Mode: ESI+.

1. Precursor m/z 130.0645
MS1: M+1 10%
strong (>30%): 130.0645 [precursor]
medium (5-30%): 103.0535 [C8H7+]
weak (<5%): 115.0539 117.0560 [C8H7N+•]
Likely formula C9H7N ([M+H]+, ion C9H8N+). It comes off at 166 s. Energy setting: 8.
Candidates for C9H7N [M+H]+, with the chance of each: 0.36 Isoquinoline, c1ccc2cnccc2c1; 0.64 something else

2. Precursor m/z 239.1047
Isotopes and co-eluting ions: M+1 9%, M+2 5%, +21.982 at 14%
strong (>30%): 131.1167 [C6H15N2O+] 239.1045 [precursor]
medium (5-30%): 112.0991
weak (<5%): 100.0735 108.0103 113.1050 120.0112 132.1198 139.1252 142.0860 [C7H12NO2+] 143.1147 152.0356 [C4H10NO3S+] 164.0369 [C5H10NO3S+] 166.0467 192.0550 197.1001 208.0959 237.0881
Tentatively 4-(2-Hydroxyethyl)-1-piperazineethanesulfonic acid, O=S(=O)(O)CCN1CCN(CCO)CC1 (C8H18N2O4S, [M+H]+). Likely class: Diazinanes. It comes off at 156 s. Energy setting: 17.
Candidates for C8H18N2O4S [M+H]+, with the chance of each: 0.60 4-(2-Hydroxyethyl)-1-piperazineethanesulfonic acid, O=S(=O)(O)CCN1CCN(CCO)CC1; 0.40 something else

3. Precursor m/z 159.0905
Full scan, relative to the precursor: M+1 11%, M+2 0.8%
strong (>30%): 132.0793 [C9H10N+] 159.0903 [precursor]
medium (5-30%): 117.0556 [C8H7N+•] 130.0636 [C9H8N+] 133.0820 142.0642 [C10H8N+]
weak (<5%): 115.0516 116.0935 118.0591 127.0227 131.0471 131.0667 142.1234 143.0662
Likely formula C10H10N2 ([M+H]+, ion C10H11N2+). A better scan would help confirm this. It comes off at 165 s. Energy setting: 10.
Candidates for C10H10N2 [M+H]+, with the chance of each: 0.34 1,2,3,4-tetrahydropyrrolo[2,3-b]indole, c1ccc2c3c([nH]c2c1)NCC3; 0.05 3-(aziridin-2-yl)-1H-indole, c1ccc2c(C3CN3)c[nH]c2c1; 0.03 2-(1H-indol-3-yl)ethanimine, N=CCc1c[nH]c2ccccc12; 0.58 something else

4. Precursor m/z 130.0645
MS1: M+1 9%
strong (>30%): 130.0645 [precursor]
medium (5-30%): 103.0538 [C8H7+]
weak (<5%): 102.0446 112.9676 117.0556 [C8H7N+•]
Likely formula C9H7N ([M+H]+, ion C9H8N+). It comes off at 156 s. Energy setting: 8.
Candidates for C9H7N [M+H]+, with the chance of each: 0.39 Isoquinoline, c1ccc2cnccc2c1; 0.61 something else

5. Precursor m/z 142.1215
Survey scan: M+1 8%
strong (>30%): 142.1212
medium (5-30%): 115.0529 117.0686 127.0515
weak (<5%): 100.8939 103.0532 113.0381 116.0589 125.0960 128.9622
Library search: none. No formula scored well. It comes off at 159 s. Energy setting: 9.

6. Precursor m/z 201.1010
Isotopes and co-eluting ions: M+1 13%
strong (>30%): 159.0909 [C10H11N2+]
medium (5-30%): 132.0795 [C9H10N+] 142.0634 [C10H8N+] 142.1113 160.0934 201.0991 [precursor]
weak (<5%): 100.0389 100.9884 115.0522 118.0636 127.0200 130.0620 139.0600 144.1000 158.0843 160.0748 185.0792
Ion formula probably C12H13N2O+. This spectrum alone may not be enough to confirm it. It comes off at 165 s. Energy setting: 14.

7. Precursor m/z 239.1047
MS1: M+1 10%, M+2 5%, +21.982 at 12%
strong (>30%): 239.1047 [precursor]
medium (5-30%): 112.0997 131.1174 [C6H15N2O+] 152.0367 [C4H10NO3S+]
weak (<5%): 100.0743 [C5H10NO+] 112.0703 113.1061 [C6H13N2+] 120.9820 126.1147 128.0936 130.1079 132.1181 134.0267 [C4H8NO2S+] 139.1211 [C8H15N2+] 142.0446 143.1169 [C7H15N2O+] 146.0756 153.0404 163.1065 [C6H15N2O3+] 164.0374 192.0529 194.1277 195.0598 221.0937 [C8H17N2O3S+] 237.0851
Tentatively 4-(2-Hydroxyethyl)-1-piperazineethanesulfonic acid, O=S(=O)(O)CCN1CCN(CCO)CC1 or a related isomer (C8H18N2O4S, [M+H]+). Likely class: Diazinanes. It comes off at 166 s. Energy setting: 17.
Candidates for C8H18N2O4S [M+H]+, with the chance of each: 0.39 4-(2-Hydroxyethyl)-1-piperazineethanesulfonic acid, O=S(=O)(O)CCN1CCN(CCO)CC1; 0.61 something else

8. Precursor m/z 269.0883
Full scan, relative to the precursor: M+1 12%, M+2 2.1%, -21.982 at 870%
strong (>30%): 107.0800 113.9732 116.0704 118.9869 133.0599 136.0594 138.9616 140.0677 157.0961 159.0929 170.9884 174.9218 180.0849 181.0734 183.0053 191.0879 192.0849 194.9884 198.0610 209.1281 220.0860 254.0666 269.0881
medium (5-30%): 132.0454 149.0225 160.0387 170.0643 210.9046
Composition C13H14N2NaO3+; not identified further. This ion alone may not settle the call. It comes off at 166 s. Energy setting: 19.

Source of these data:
Species: Homo sapiens
MS platform: Agilent 6550 QTOF
Material: follicular fluid
Method: RPLC positive mode
Run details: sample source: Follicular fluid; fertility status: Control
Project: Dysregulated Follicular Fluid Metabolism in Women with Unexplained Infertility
